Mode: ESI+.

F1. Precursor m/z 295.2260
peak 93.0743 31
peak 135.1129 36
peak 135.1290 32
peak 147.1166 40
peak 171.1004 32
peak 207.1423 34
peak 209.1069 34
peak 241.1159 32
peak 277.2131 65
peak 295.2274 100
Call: The ion is C18H31O3+. This scan alone may not settle the call. Much of the strong signal is not assigned to this ion. tR 4.4 min.

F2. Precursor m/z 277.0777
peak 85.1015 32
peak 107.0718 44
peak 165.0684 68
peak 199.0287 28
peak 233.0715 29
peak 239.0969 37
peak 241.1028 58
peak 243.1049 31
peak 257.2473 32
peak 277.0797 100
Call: Ion formula probably C19H14Cl+. tR 4.5 min.

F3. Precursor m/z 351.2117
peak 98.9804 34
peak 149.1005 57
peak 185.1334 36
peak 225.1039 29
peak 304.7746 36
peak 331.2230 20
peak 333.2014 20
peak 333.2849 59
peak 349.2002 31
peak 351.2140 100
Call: Precursor loses H2O to 333.2014. tR 4.5 min.

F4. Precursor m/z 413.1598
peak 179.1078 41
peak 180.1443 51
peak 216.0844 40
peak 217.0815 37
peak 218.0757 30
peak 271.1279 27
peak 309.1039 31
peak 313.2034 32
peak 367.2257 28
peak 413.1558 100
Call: Ion formula probably C21H26NaO7+. This scan alone may not settle the call. Much of the strong signal is not assigned to this ion. tR 4.5 min.

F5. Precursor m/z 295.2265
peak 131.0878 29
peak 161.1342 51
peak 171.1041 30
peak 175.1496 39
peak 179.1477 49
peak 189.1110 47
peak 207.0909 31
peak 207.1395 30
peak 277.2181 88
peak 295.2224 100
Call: Unknown. tR 4.4 min.

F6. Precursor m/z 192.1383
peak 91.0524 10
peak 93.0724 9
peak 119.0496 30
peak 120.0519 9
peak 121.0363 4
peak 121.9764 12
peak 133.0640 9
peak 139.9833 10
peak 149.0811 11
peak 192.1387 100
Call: The ion is C12H18NO+. tR 4.4 min.

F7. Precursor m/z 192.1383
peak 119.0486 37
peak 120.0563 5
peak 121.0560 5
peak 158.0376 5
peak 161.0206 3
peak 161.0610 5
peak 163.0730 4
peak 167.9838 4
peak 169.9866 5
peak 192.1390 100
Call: The ion is C12H18NO+. Class: Benzene and substituted derivatives. This scan alone may not settle the call. tR 4.5 min.
Peak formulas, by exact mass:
- 192.1390 = precursor
- 120.0563 = C8H8O+•
- 119.0486 = C8H7O+

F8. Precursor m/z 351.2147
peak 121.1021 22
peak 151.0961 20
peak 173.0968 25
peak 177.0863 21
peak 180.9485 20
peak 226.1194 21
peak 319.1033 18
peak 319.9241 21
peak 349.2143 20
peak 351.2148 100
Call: Ion formula probably C20H31O5+. This scan alone may not settle the call. Much of the strong signal is not assigned to this ion. tR 4.1 min.

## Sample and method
Species: Homo sapiens
Mass spectrometer: maXis
Preparation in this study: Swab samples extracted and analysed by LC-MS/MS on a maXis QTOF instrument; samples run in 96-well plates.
Run details: material: skin of right hand
Study: Amazon skin and environmental samples
